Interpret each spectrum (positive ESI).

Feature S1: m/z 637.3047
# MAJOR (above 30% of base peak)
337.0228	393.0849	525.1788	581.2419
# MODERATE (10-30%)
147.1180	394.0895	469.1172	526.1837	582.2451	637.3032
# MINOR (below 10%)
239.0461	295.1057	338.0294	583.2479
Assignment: Tentative composition C33H51O8P2+. It comes off at 7.5 min.
Structure candidates for C33H50O8P2 [M+H]+, most likely first: CC(C)(C)c1ccc(OP2(=O)OCC3(CO2)COP(=O)(Oc2ccc(C(C)(C)C)cc2C(C)(C)C)OC3)c(C(C)(C)C)c1: 0.47 | not listed: 0.53
Peak formulas, by exact mass: m/z 637.3032 C33H51O8P2+ (precursor) | m/z 581.2419 C29H43O8P2+ (loss of C4H8) | m/z 525.1788 C25H35O8P2+ | m/z 469.1172 C21H27O8P2+ | m/z 147.1180 C11H15+

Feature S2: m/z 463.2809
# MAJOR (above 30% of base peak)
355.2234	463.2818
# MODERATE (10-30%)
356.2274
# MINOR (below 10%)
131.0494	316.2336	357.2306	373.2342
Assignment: Ion C28H40NaO4+, likely [M+Na]+ of C28H40O4; structure open. It comes off at 7.7 min.
Structure candidates for C28H40O4 [M+Na]+, most likely first: Jiangxienone, CC(C)C(C)C=CC(C)C1CCC2C(=CC(=O)OC3(C)CCC=CC3=O)C(=O)CCC21C: 0.48 | not listed: 0.52
Peak formulas, by exact mass: m/z 463.2818 C28H40NaO4+ (precursor) | m/z 355.2234 C21H32NaO3+

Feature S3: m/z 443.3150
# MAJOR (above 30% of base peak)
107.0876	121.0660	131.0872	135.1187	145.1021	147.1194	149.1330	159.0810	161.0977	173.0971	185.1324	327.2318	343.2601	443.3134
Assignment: Fragments with one fitting formula: 149.1330 C11H17+, 145.1021 C11H13+, 121.0660 C8H9O+. It comes off at 7.7 min.

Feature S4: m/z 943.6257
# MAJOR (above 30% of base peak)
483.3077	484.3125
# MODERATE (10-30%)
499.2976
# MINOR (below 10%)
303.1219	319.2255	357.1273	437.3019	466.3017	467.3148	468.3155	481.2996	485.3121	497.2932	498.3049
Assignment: Tentative composition C56H88NaO10+. It comes off at 6.8 min.
Peak formulas, by exact mass: m/z 497.2932 C30H41O6+ | m/z 319.2255 C18H32NaO3+

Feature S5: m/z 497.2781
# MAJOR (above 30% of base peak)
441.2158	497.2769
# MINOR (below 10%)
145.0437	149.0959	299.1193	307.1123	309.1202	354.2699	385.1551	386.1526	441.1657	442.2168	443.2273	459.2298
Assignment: Losses from the precursor: C4H8 to 441.2158. Tentative formulas, best first: C24H41N4O5S+ (62% of fragment height). It comes off at 7.0 min.

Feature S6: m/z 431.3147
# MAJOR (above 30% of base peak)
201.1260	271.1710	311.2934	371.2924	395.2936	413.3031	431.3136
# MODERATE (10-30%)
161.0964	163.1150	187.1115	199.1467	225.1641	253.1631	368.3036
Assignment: Losses from the precursor: 2 H2O to 395.2936. It comes off at 6.9 min.

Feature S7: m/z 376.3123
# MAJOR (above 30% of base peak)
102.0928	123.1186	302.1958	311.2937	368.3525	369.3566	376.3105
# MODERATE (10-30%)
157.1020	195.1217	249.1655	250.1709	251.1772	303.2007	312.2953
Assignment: Fragments with one fitting formula: 157.1020 C12H13+, 102.0928 C5H12NO+. It comes off at 7.0 min.

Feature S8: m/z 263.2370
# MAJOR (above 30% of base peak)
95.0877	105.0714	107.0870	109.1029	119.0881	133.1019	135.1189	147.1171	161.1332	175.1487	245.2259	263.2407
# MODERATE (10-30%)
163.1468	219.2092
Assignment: Composition C18H31O+; not identified further. Likely class: Fatty Acyls. It comes off at 7.4 min.
Peak formulas, by exact mass: m/z 263.2407 C18H31O+ (precursor) | m/z 245.2259 C18H29+ (loss of H2O) | m/z 175.1487 C13H19+ (loss of C5H12O) | m/z 161.1332 C12H17+ | m/z 147.1171 C11H15+ | m/z 133.1019 C10H13+ | m/z 107.0870 C8H11+ | m/z 105.0714 C8H9+

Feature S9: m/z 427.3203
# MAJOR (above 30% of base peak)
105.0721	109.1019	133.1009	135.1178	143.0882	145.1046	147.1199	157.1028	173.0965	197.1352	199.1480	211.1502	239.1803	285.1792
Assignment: Composition C28H43O3+; not identified further. It comes off at 7.5 min.

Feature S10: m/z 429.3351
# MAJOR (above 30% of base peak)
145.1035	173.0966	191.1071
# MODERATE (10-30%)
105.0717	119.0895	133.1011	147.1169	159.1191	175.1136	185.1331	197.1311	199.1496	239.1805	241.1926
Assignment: Ion C28H45O3+, likely [M+H]+ of C28H44O3; structure open. It comes off at 7.5 min.
Structure candidates for C28H44O3 [M+H]+, most likely first: Ergosterol peroxide, CC(C)C(C)C=CC(C)C1CCC2C1(C)CCC1C23C=CC2(CC(O)CCC12C)OO3: 0.23 | 3beta,5alpha-dihydroxyergosta-7,22-dien-6-one, CC(C)C(C)C=CC(C)C1CCC2C3=CC(=O)C4(O)CC(O)CCC4(C)C3CCC21C: 0.22 | Ananstrep C, CC(C)C(C)C=CC(C)C1CCC2C3=C(CCC21C)C1(C)CCC(O)CC12OC2C3O: 0.07 | not listed: 0.48
Peak formulas, by exact mass: m/z 239.1805 C18H23+ | m/z 199.1496 C15H19+ | m/z 191.1071 C12H15O2+ | m/z 185.1331 C14H17+ | m/z 175.1136 C12H15O+ | m/z 173.0966 C12H13O+ | m/z 147.1169 C11H15+ | m/z 133.1011 C10H13+

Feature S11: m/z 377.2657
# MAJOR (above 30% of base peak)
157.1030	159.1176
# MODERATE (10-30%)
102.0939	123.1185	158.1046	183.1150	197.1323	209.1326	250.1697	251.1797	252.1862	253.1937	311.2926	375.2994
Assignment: Composition C21H38NaO4+; not identified further. This ion alone may not settle the call. Much of the strong signal is not assigned to this ion. It comes off at 6.9 min.

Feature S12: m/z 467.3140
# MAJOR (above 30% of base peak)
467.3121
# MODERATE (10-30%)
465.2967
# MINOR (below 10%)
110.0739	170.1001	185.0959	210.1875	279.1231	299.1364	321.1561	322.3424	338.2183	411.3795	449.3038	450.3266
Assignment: Tentative composition C28H44NaO4+. This ion alone may not settle the call. It comes off at 6.7 min.

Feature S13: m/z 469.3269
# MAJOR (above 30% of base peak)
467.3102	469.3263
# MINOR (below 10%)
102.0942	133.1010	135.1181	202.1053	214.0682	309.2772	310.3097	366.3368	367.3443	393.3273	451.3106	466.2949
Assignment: Fragments with one fitting formula: 135.1181 C10H15+. Tentative formulas, best first: C25H45N2O6+ (58% of fragment height). It comes off at 6.9 min.

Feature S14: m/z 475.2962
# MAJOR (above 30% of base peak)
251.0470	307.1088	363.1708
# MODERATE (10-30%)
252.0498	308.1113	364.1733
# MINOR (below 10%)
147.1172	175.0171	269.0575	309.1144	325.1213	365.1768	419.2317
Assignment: Ion C28H44O4P+, likely [M+H]+ of C28H43O4P; structure open. Likely class: Organic phosphoric acids and derivatives. It comes off at 7.0 min.
Structure candidates for C28H43O4P [M+H]+, most likely first: bis(2,4-ditert-butylphenyl) hydrogen phosphate, CC(C)(C)c1ccc(OP(=O)(O)Oc2ccc(C(C)(C)C)cc2C(C)(C)C)c(C(C)(C)C)c1: 0.30 | bis(2,6-ditert-butylphenyl) hydrogen phosphate, CC(C)(C)c1cccc(C(C)(C)C)c1OP(=O)(O)Oc1c(C(C)(C)C)cccc1C(C)(C)C: 0.07 | CC(C)(C)CC(C)(C)c1ccc(OP(=O)(O)Oc2ccc(C(C)(C)CC(C)(C)C)cc2)cc1: 0.04 | bis(3,5-ditert-butylphenyl) hydrogen phosphate, CC(C)(C)c1cc(OP(=O)(O)Oc2cc(C(C)(C)C)cc(C(C)(C)C)c2)cc(C(C)(C)C)c1: 0.03 | not listed: 0.56
Peak formulas, by exact mass: m/z 363.1708 C20H28O4P+ | m/z 307.1088 C16H20O4P+ | m/z 251.0470 C12H12O4P+

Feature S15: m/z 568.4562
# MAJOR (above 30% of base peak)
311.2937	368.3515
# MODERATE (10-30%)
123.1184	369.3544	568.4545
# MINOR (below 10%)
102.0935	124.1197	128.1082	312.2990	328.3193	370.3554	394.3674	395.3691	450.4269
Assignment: Ion C33H62NO6+, likely [M+H]+ of C33H61NO6; structure open. A better scan would help confirm this. It comes off at 7.3 min.
Structure candidates for C33H61NO6 [M+H]+, most likely first: CCCCCCCCCCCCCCCCCC(=O)OCCN1C(C)(C)CC(OC(=O)CCC(=O)O)CC1(C)C (in silico): 0.15 | not listed: 0.85
Peak formulas, by exact mass: m/z 568.4545 C33H62NO6+ (precursor) | m/z 394.3674 C25H48NO2+ | m/z 368.3515 C23H46NO2+ | m/z 311.2937 C20H39O2+

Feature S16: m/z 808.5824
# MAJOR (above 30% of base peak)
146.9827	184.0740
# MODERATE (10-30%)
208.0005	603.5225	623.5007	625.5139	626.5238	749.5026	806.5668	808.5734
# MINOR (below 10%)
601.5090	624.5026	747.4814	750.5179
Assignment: Tentatively the lipid PC 38:5 (C46H82NO8P, [M+H]+). It comes off at 7.5 min.
Peak formulas, by exact mass: m/z 623.5007 C34H72O7P+ | m/z 208.0005 C5H7NO6P+ | m/z 184.0740 C5H15NO4P+

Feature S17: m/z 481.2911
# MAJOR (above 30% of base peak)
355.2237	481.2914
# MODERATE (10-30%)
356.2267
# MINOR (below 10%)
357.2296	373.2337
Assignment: Ion C28H42NaO5+, likely [M+Na]+ of C28H42O5; structure open. A better scan would help confirm this. It comes off at 7.3 min.
Structure candidates for C28H42O5 [M+Na]+, most likely first: Chaxine B, CC(C)C(C)C=CC(C)C1CCC2C(=CC(=O)OC3(C)CCC(O)CC3=O)C(=O)CCC21C: 0.29 | not listed: 0.71
Peak formulas, by exact mass: m/z 481.2914 C28H42NaO5+ (precursor) | m/z 355.2237 C21H32NaO3+

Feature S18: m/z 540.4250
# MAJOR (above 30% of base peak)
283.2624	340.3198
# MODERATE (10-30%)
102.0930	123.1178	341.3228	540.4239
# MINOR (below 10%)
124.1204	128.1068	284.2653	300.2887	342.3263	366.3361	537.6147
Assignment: Tentative composition C31H58NO6+. A better scan would help confirm this. It comes off at 6.8 min.

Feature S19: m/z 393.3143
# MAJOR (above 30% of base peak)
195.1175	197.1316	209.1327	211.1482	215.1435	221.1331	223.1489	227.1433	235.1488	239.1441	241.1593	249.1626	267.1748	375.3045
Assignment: Tentative composition C28H41O+. It comes off at 7.6 min.
Peak formulas, by exact mass: m/z 375.3045 C28H39+ (loss of H2O) | m/z 267.1748 C19H23O+ | m/z 241.1593 C17H21O+ | m/z 239.1441 C17H19O+ | m/z 235.1488 C18H19+ | m/z 227.1433 C16H19O+ | m/z 223.1489 C17H19+ | m/z 221.1331 C17H17+ | m/z 215.1435 C15H19O+ | m/z 211.1482 C16H19+ | m/z 209.1327 C16H17+ | m/z 195.1175 C15H15+

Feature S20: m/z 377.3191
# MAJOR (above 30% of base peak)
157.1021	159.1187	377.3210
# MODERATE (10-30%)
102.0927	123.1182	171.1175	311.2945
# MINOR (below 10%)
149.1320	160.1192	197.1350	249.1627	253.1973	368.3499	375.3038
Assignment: Tentative composition C28H41+. This ion alone may not settle the call. It comes off at 7.2 min.
Peak formulas, by exact mass: m/z 377.3210 C28H41+ (precursor) | m/z 253.1973 C19H25+ | m/z 171.1175 C13H15+ | m/z 157.1021 C12H13+ | m/z 149.1320 C11H17+ | m/z 123.1182 C9H15+

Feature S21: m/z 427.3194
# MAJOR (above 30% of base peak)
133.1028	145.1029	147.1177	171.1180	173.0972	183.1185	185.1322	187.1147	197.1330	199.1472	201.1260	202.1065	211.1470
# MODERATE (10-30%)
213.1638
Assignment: Tentative composition C28H43O3+. A better scan would help confirm this. It comes off at 6.9 min.

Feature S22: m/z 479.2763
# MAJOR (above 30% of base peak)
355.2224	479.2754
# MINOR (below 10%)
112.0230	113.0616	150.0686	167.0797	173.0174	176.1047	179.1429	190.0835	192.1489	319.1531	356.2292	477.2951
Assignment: Tentative composition C28H40NaO5+. It comes off at 7.7 min.

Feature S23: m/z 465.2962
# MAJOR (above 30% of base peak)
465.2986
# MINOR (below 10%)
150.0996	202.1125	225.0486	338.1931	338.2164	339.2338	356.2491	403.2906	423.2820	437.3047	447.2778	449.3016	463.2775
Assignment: Composition C28H42NaO4+; not identified further. This ion alone may not settle the call. It comes off at 7.7 min.

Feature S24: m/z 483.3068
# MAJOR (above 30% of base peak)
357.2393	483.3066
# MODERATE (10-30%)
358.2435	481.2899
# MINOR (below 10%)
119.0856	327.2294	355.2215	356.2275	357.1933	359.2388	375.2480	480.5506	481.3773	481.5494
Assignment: Ion C28H44NaO5+, likely [M+Na]+ of C28H44O5; structure open. A better scan would help confirm this. It comes off at 7.5 min.
Peak formulas, by exact mass: m/z 483.3066 C28H44NaO5+ (precursor) | m/z 357.2393 C21H34NaO3+

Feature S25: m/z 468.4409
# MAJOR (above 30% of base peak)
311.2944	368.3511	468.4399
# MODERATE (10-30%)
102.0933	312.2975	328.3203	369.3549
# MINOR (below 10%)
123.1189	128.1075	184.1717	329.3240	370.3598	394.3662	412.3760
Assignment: Tentatively CCCCCCCCCCCCCCCCCC(=O)OCCN1C(C)(C)CC(O)CC1(C)C or a related isomer (C29H57NO3, [M+H]+). Likely class: Fatty Acyls. It comes off at 7.2 min.
Structure candidates for C29H57NO3 [M+H]+, most likely first: CCCCCCCCCCCCCCCCCC(=O)OCCN1C(C)(C)CC(O)CC1(C)C: 0.63 | not listed: 0.37
Peak formulas, by exact mass: m/z 468.4399 C29H58NO3+ (precursor) | m/z 368.3511 C23H46NO2+ | m/z 328.3203 C20H42NO2+ | m/z 311.2944 C20H39O2+

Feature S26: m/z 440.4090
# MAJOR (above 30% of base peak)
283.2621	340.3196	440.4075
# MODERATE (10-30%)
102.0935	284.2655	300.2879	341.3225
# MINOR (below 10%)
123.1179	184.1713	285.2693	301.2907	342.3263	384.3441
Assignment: Composition C27H54NO3+; not identified further. A better scan would help confirm this. It comes off at 6.7 min.

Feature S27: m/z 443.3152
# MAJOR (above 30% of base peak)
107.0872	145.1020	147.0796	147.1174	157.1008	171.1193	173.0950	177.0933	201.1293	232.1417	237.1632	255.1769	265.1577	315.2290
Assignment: Tentative composition C28H43O4+. A better scan would help confirm this. It comes off at 6.8 min.

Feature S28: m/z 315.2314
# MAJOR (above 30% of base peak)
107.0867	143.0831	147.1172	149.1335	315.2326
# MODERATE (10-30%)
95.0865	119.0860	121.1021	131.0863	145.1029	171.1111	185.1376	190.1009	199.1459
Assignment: Composition C21H31O2+; not identified further. A better scan would help confirm this. It comes off at 7.3 min.

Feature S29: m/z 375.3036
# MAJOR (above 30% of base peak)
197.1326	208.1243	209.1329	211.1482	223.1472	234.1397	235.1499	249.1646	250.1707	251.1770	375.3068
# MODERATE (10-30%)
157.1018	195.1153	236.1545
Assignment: Tentative composition C28H39+. This ion alone may not settle the call. It comes off at 6.6 min.
Peak formulas, by exact mass: m/z 375.3068 C28H39+ (precursor) | m/z 249.1646 C19H21+ | m/z 235.1499 C18H19+ | m/z 234.1397 C18H18+• | m/z 211.1482 C16H19+ | m/z 209.1329 C16H17+ | m/z 208.1243 C16H16+• | m/z 197.1326 C15H17+ | m/z 157.1018 C12H13+

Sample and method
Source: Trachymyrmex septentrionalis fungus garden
Acquired on: maXis
Material: fungus garden
Method: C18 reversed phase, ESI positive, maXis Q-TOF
Extract: dichloromethane:methanol 2:1
Data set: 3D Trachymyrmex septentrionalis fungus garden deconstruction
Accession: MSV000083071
